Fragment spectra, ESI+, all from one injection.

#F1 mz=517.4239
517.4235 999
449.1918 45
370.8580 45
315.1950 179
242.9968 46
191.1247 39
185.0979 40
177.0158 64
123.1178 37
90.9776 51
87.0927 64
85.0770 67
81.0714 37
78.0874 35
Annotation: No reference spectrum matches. Formula: undetermined. Fragments with one fitting formula: 123.1178 C9H15+, 87.0927 C4H11N2+, 85.0770 C4H9N2+. Retention 6.6 min.

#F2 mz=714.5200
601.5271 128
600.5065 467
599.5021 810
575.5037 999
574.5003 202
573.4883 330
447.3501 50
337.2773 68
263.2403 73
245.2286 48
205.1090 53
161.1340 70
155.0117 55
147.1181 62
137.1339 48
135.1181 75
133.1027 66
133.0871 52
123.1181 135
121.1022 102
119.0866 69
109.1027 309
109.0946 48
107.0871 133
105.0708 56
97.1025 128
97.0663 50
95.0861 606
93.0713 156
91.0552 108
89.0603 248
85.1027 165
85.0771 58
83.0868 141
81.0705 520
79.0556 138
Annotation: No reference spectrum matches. Formula: undetermined. Fragments with one fitting formula: 133.0871 C6H13O3+, 121.1022 C9H13+, 119.0866 C9H11+, 105.0708 C8H9+, 95.0861 C7H11+, 91.0552 C7H7+, 89.0603 C4H9O2+, 81.0705 C6H9+. Possible markers: 89.0603 (polyethylene glycol unit). Retention 5.9 min.

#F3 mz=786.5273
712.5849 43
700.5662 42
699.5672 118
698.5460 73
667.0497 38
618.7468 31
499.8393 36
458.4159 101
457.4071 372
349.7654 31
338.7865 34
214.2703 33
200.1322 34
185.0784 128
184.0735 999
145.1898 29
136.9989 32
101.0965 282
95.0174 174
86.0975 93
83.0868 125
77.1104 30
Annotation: [M+H-H2O]+ of C42H78NO11P; a weak lead is CCCCC=CCCCCCCCC(=O)OC(COC(=O)CCCCCCC1C(O)CC(O)C1C=CC(O)CCCCC)COP(=O)([O-])OCC[N+](C)(C)C or something close to it. Likely class: Glycerophospholipids. Confidence 0.50. Retention 6.6 min.
Peaks:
m/z 457.4071 C31H53O2+
m/z 184.0735 C5H15NO4P+
m/z 101.0965 C6H13O+
m/z 86.0975 C5H12N+
m/z 83.0868 C6H11+

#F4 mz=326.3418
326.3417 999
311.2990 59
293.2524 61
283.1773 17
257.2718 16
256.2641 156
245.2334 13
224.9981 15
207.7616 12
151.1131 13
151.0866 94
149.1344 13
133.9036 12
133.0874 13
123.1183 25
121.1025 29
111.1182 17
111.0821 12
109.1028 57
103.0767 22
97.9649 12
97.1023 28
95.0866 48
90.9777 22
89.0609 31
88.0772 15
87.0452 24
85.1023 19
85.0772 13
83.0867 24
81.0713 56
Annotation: Tentative composition C21H44NO+. Retention 6.1 min.

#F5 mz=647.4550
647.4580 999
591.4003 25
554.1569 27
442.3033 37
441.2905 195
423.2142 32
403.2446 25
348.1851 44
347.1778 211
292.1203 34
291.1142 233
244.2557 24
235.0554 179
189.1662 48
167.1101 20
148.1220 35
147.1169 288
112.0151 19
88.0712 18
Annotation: Tentatively Irgafos 168, CC(C)(C)c1ccc(OP(Oc2ccc(C(C)(C)C)cc2C(C)(C)C)Oc2ccc(C(C)(C)C)cc2C(C)(C)C)c(C(C)(C)C)c1 (C42H63O3P, [M+H]+). Likely class: Benzene and substituted derivatives. Confidence 0.60. Retention 6.9 min.
Peaks:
m/z 647.4580 C42H64O3P+ precursor
m/z 591.4003 C38H56O3P+ loss of C4H8
m/z 348.1851 C20H29O3P+•
m/z 347.1778 C20H28O3P+
m/z 291.1142 C16H20O3P+
m/z 147.1169 C11H15+
Chance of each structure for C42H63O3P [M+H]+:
Irgafos 168, CC(C)(C)c1ccc(OP(Oc2ccc(C(C)(C)C)cc2C(C)(C)C)Oc2ccc(C(C)(C)C)cc2C(C)(C)C)c(C(C)(C)C)c1 (0.60)
tris(3,5-ditert-butylphenyl) phosphite, CC(C)(C)c1cc(OP(Oc2cc(C(C)(C)C)cc(C(C)(C)C)c2)Oc2cc(C(C)(C)C)cc(C(C)(C)C)c2)cc(C(C)(C)C)c1 (0.04)
something else (0.36)

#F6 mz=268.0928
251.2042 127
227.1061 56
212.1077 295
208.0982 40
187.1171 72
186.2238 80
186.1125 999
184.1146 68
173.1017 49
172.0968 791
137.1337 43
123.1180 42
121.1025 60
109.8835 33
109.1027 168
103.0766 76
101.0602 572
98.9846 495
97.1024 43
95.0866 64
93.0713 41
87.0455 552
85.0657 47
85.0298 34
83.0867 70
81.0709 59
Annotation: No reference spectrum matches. Formula: undetermined. Fragments with one fitting formula: 101.0602 C5H9O2+, 81.0709 C6H9+. Retention 6.0 min.

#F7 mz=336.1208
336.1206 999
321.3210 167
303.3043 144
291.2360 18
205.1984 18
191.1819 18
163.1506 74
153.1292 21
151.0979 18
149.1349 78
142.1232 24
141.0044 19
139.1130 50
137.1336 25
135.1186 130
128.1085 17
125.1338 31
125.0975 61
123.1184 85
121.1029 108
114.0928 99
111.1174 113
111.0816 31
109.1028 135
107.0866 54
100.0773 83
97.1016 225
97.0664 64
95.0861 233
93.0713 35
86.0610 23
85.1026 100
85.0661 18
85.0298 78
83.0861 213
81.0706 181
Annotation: The ion is C18H19NNaO4+. This ion alone may not settle the call. Retention 6.2 min.

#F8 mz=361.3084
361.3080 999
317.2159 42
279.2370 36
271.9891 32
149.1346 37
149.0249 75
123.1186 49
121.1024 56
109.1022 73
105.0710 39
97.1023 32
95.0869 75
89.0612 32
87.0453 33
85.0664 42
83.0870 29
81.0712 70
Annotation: The ion is C22H42NaO2+. This ion alone may not settle the call. Retention 6.0 min.

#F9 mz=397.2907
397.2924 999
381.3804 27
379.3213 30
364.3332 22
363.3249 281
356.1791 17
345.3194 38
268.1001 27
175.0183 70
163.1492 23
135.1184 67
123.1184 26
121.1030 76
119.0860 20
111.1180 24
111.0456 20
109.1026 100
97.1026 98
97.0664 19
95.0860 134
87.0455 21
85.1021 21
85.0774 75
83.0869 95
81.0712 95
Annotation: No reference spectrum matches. Formula: undetermined. Fragments with one fitting formula: 163.1492 C12H19+, 119.0860 C9H11+, 111.1180 C8H15+, 95.0860 C7H11+, 85.1021 C6H13+. Retention 5.9 min.

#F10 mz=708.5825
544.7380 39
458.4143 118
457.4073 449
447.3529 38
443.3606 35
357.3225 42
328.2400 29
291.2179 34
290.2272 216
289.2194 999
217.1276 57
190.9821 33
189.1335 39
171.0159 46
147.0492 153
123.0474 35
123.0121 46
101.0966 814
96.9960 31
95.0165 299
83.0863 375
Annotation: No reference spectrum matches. Formula: undetermined. Fragments with one fitting formula: 101.0966 C6H13O+, 83.0863 C6H11+. Retention 6.9 min.

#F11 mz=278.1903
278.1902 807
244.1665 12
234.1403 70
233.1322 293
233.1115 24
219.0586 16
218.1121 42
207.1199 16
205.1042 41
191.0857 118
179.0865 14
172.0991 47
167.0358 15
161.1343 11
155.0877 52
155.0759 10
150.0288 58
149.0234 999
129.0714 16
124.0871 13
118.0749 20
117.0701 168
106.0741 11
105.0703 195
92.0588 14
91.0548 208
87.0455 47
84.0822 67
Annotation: The ion is C20H24N+. Retention 7.0 min.

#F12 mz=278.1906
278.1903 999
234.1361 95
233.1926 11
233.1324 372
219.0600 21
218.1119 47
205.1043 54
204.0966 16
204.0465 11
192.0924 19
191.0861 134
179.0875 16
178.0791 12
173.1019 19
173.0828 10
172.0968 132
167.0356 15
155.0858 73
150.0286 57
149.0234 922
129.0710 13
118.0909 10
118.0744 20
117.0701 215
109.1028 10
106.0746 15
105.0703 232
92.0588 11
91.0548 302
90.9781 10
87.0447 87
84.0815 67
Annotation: The ion is C20H24N+. Likely class: Dibenzocycloheptenes. Confidence 1.00. Retention 6.5 min.
Peaks:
m/z 278.1903 C20H24N+ precursor
m/z 233.1324 C18H17+ loss of C2H7N
m/z 191.0861 C15H11+ loss of C5H13N
m/z 155.0858 C12H11+
m/z 117.0701 C9H9+
m/z 105.0703 C8H9+
m/z 91.0548 C7H7+
m/z 84.0815 C5H10N+

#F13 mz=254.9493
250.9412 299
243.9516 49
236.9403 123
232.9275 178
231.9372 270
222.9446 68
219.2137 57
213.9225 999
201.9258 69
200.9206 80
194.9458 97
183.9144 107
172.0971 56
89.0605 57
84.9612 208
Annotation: Reads as inorganic or metal-containing ion. Confidence 0.80. Retention 8.5 min.

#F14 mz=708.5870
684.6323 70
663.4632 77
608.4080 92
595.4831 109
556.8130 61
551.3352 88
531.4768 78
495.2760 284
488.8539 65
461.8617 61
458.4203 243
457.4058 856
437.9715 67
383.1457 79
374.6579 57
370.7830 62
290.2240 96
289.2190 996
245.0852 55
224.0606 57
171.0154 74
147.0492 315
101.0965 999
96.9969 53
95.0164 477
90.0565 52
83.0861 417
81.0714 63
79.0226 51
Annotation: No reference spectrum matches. Formula: undetermined. Fragments with one fitting formula: 101.0965 C6H13O+, 83.0861 C6H11+. Retention 6.3 min.

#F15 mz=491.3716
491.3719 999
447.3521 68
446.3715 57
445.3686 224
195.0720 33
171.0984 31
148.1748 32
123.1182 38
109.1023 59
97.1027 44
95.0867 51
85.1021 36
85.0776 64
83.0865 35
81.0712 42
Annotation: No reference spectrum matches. Formula: undetermined. Mass differences fit CH2O2 to 445.3686. Fragments with one fitting formula: 109.1023 C8H13+, 85.1021 C6H13+, 83.0865 C6H11+. Retention 6.1 min.

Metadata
MS platform: Q-Exactive
Study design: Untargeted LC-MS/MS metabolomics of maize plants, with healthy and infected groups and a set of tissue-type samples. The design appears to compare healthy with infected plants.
Run details: method: Q-Exactive LC-MS/MS; run type: pooled QC
Study: 3D-Maize I
